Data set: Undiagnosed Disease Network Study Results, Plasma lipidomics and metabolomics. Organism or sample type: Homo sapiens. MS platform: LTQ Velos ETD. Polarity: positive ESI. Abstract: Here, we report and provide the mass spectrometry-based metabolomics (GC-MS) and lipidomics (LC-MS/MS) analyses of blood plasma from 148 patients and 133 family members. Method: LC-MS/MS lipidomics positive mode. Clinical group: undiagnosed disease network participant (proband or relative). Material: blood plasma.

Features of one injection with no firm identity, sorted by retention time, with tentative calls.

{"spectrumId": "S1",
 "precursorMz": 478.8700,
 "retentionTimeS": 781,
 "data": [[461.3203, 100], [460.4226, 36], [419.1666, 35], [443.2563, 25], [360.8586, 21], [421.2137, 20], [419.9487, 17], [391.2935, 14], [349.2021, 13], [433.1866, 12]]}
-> Reads as inorganic or metal-containing ion. A better scan would help confirm this.

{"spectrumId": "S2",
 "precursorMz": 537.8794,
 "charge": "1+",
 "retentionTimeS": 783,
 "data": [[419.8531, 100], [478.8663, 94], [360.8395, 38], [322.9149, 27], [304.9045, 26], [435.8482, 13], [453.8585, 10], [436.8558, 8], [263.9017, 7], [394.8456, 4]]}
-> Reads as inorganic or metal-containing ion.

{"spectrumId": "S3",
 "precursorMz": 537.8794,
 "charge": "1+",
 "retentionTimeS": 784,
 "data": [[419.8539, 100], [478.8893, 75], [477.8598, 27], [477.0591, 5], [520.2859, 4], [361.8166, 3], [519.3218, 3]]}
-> Reads as inorganic or metal-containing ion. A better scan would help confirm this.

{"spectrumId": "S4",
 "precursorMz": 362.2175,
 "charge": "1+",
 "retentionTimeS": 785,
 "data": [[99.0440, 100, "C5H7O2+"], [320.8372, 82], [319.8336, 62], [97.0647, 55, "C6H9O+"], [101.0595, 42, "C5H9O2+"], [113.0598, 37, "C6H9O2+"], [115.0751, 33, "C6H11O2+"], [123.0803, 32, "C8H11O+"], [157.0856, 26, "C8H13O3+"], [111.0806, 21, "C7H11O+"]]}
-> C17H32NO7+; most likely C17H28O7 as [M+NH4]+. No structure assigned. A better scan would help confirm this.

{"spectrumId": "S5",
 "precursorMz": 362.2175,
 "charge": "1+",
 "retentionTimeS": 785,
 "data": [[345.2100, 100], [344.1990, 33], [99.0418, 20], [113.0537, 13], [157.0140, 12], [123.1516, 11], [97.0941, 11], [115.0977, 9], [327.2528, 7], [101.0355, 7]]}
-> Composition C17H32NO7+; not identified further. A better scan would help confirm this.

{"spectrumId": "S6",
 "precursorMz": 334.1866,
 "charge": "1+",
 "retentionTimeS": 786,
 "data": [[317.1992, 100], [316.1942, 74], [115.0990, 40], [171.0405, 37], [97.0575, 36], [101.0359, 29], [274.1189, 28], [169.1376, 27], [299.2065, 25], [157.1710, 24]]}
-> No formula scored well. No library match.

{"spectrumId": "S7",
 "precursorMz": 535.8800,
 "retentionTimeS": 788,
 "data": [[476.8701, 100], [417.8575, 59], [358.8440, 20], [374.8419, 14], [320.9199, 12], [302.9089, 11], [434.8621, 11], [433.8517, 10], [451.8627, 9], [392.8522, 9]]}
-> Reads as inorganic or metal-containing ion.

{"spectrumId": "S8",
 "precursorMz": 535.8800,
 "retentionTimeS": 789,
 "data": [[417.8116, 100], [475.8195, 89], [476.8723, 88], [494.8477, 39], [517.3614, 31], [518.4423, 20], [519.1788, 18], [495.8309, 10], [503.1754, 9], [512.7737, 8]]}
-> Reads as inorganic or metal-containing ion. A better scan would help confirm this.

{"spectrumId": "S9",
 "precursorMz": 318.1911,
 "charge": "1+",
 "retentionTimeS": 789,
 "data": [[99.0438, 100, "C5H7O2+"], [97.0645, 44, "C6H9O+"], [115.0751, 34, "C6H11O2+"], [157.0859, 32, "C8H13O3+"], [276.8179, 23], [113.0595, 13, "C6H9O2+"], [294.8287, 13], [101.0595, 13, "C5H9O2+"], [123.0804, 9, "C8H11O+"], [169.0863, 7, "C9H13O3+"]]}
-> C15H28NO6+; most likely C15H24O6 as [M+NH4]+. No structure assigned.
Structure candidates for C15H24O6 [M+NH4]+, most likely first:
CC=COC1C(C2COC(C)(C)O2)OC2OC(C)(C)OC21 (11%)
not listed (89%)

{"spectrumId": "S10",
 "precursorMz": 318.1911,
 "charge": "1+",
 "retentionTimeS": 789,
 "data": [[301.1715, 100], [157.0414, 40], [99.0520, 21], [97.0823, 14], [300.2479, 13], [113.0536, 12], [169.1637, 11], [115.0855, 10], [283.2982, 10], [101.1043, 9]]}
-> Tentative composition C15H28NO6+. A better scan would help confirm this. Some main peaks are unassigned, so the spectrum may be mixed.

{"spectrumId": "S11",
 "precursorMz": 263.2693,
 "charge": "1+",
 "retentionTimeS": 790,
 "data": [[132.1384, 100, "C7H18NO+"], [104.9922, 10], [245.1536, 5], [245.1169, 3], [123.0807, 3], [245.2257, 3], [217.1587, 3], [137.0961, 3], [203.1066, 3], [109.1012, 2]]}
-> Tentative composition C14H35N2O2+.

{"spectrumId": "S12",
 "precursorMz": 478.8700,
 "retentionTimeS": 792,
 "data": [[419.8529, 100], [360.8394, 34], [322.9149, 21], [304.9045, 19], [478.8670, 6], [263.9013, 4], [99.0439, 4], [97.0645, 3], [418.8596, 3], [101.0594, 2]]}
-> Reads as inorganic or metal-containing ion.

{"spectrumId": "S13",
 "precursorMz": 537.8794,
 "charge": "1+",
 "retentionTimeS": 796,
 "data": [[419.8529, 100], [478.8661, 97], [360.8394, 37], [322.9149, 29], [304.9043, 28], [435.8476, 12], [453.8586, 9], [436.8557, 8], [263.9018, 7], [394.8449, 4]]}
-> Reads as inorganic or metal-containing ion.

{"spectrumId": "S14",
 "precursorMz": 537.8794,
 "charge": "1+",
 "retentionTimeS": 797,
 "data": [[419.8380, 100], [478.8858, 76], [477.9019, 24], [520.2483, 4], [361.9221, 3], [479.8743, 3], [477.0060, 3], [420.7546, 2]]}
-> Reads as inorganic or metal-containing ion. A better scan would help confirm this.

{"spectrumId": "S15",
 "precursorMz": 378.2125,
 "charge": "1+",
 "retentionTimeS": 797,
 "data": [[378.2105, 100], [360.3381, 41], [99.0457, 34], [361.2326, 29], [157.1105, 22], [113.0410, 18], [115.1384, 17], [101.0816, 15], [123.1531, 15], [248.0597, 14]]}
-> Tentative composition C17H32NO8+. A better scan would help confirm this.

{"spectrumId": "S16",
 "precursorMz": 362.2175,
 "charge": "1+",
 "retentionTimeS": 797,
 "data": [[320.8380, 100], [319.8328, 84], [99.0439, 82, "C5H7O2+"], [97.0646, 56, "C6H9O+"], [113.0597, 41, "C6H9O2+"], [337.8391, 28], [115.0748, 26, "C6H11O2+"], [111.0806, 22, "C7H11O+"], [229.8965, 22], [101.0593, 21, "C5H9O2+"]]}
-> C17H32NO7+; most likely C17H28O7 as [M+NH4]+. No structure assigned. A better scan would help confirm this.

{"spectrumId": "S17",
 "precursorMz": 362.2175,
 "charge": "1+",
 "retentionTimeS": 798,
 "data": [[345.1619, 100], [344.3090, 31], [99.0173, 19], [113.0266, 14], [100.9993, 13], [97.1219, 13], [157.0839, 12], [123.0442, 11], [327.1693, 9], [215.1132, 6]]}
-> Composition C17H32NO7+; not identified further. A better scan would help confirm this.

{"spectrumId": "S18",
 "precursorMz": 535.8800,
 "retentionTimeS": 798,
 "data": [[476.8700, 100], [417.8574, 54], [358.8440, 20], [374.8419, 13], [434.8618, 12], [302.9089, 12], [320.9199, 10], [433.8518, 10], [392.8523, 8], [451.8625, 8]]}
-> Reads as inorganic or metal-containing ion.

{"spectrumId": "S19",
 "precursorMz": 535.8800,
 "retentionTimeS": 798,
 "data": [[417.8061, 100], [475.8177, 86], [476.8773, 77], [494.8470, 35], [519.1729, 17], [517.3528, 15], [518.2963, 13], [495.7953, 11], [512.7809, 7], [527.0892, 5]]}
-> Reads as inorganic or metal-containing ion.

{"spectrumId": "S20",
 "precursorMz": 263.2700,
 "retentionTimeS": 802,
 "data": [[132.1384, 100, "C7H18NO+"], [104.9922, 8], [245.1539, 5], [245.1180, 3], [203.1072, 3], [217.1593, 3], [123.0806, 3], [245.2269, 3], [245.1899, 2], [137.0963, 2]]}
-> Tentative composition C14H35N2O2+.

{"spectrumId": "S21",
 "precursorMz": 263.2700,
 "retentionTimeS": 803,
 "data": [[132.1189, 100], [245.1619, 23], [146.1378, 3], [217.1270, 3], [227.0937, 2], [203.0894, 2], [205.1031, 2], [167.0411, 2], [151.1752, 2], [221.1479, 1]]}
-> Tentative composition C14H35N2O2+. A better scan would help confirm this. Some main peaks are unassigned, so the spectrum may be mixed.

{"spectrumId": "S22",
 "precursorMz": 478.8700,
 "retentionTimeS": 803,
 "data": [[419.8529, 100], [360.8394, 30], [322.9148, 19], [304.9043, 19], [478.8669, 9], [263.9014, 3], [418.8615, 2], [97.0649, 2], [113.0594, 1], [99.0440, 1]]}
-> Reads as inorganic or metal-containing ion.

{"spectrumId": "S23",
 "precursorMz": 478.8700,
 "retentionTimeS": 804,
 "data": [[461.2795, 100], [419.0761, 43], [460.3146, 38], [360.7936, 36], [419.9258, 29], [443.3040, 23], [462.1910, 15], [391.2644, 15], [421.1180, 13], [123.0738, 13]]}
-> Reads as inorganic or metal-containing ion. A better scan would help confirm this.

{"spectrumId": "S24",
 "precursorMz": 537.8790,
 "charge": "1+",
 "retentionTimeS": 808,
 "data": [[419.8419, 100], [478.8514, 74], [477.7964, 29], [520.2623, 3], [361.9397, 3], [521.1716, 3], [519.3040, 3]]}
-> Reads as inorganic or metal-containing ion.

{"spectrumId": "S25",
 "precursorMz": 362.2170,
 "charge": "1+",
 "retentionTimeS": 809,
 "data": [[99.0440, 100, "C5H7O2+"], [97.0647, 81, "C6H9O+"], [320.8380, 71], [319.8337, 52], [113.0599, 51, "C6H9O2+"], [101.0594, 37, "C5H9O2+"], [115.0750, 36, "C6H11O2+"], [111.0804, 28, "C7H11O+"], [131.0710, 25, "C6H11O3+"], [132.1384, 25]]}
-> Composition C17H32NO7+; not identified further. A better scan would help confirm this.

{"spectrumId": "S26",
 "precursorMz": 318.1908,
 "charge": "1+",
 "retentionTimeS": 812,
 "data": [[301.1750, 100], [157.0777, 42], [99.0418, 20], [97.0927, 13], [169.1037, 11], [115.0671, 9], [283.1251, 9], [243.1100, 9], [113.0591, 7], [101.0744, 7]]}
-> Composition C15H28NO6+; not identified further. A better scan would help confirm this. Some main peaks are unassigned, so the spectrum may be mixed.

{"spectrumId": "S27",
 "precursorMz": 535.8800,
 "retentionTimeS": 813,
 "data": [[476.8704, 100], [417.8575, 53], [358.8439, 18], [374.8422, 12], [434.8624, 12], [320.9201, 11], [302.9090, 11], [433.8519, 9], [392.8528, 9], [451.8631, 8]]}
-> Reads as inorganic or metal-containing ion.

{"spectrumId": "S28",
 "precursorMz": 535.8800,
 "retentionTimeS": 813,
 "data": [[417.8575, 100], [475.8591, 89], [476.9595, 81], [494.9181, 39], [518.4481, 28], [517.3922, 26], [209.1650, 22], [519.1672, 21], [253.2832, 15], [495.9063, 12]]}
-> Reads as inorganic or metal-containing ion. A better scan would help confirm this.

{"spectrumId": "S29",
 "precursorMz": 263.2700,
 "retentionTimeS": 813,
 "data": [[132.1384, 100, "C7H18NO+"], [104.9922, 8], [245.1539, 6], [123.0806, 3], [245.1905, 3], [245.2263, 3], [245.1169, 3], [205.1227, 2], [203.1066, 2], [137.0965, 2]]}
-> Tentative composition C14H35N2O2+.

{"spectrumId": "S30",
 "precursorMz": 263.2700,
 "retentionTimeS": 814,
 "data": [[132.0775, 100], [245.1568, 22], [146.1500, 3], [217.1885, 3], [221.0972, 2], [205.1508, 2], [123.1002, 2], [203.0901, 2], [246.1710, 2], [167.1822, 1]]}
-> Tentative composition C14H35N2O2+. A better scan would help confirm this. Some main peaks are unassigned, so the spectrum may be mixed.
